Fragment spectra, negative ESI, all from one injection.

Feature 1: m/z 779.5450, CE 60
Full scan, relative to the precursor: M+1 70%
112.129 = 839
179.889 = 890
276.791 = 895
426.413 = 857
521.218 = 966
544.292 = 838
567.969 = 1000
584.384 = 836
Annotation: Best ion formula, uncertain: C48H75O8-. Another ion of the same compound would help confirm this. Some main peaks are unassigned, so the spectrum may be mixed. tR 6.0 min.

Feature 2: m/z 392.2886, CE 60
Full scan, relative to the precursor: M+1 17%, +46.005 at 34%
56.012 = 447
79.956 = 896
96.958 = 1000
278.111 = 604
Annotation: Best ion formula, uncertain: C24H39O4-. The selected precursor is its M+1 isotope peak. tR 6.0 min.

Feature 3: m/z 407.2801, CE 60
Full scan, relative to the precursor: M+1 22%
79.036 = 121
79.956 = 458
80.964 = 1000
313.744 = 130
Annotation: Best ion formula, uncertain: C24H39O5-. Some main peaks are unassigned, so the spectrum may be mixed. tR 6.1 min.

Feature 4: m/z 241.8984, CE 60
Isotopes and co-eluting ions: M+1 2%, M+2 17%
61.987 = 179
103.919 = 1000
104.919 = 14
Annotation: Reads as inorganic or metal-containing ion. A better scan would help confirm this. tR 6.1 min.

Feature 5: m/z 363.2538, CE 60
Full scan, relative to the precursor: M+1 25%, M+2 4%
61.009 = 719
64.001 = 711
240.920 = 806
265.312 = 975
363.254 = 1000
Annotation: Ion formula C22H35O4-; adduct and structure open. Some main peaks are unassigned, so the spectrum may be mixed. tR 6.1 min.

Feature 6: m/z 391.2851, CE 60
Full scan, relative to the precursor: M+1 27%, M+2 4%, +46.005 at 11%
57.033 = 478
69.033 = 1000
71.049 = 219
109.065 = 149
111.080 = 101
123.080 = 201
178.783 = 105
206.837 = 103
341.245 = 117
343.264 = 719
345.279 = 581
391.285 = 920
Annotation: Best ion formula, uncertain: C24H39O4-. A better scan would help confirm this. tR 6.2 min.

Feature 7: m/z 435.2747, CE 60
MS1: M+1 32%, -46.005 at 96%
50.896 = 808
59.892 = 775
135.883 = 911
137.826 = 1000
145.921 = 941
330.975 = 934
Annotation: Best ion formula, uncertain: C25H39O6-. Some main peaks are unassigned, so the spectrum may be mixed. tR 6.2 min.

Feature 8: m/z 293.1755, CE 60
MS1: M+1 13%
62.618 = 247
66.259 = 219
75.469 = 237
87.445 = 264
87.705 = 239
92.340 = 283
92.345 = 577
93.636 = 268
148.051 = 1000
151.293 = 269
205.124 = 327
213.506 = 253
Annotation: Best ion formula, uncertain: C17H25O4-. A better scan would help confirm this. Some main peaks are unassigned, so the spectrum may be mixed. tR 6.2 min.

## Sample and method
Organism or sample type: Rattus norvegicus
Mass spectrometer: Thermo Q Exactive Orbitrap
Preparation in this study: Feces (100 mg) extracted with 75% methanol, sonicated, centrifuged and filtered; reversed-phase UPLC HSS T3 column, Thermo Q Exactive Orbitrap.
Run details: time: 2 weeks; health: CCl4-induced liver fibrosis; material: feces; dose: 100 mg/kg body weight; treatment: 40% CCl4 + corn oil(Two times each week)
Dataset: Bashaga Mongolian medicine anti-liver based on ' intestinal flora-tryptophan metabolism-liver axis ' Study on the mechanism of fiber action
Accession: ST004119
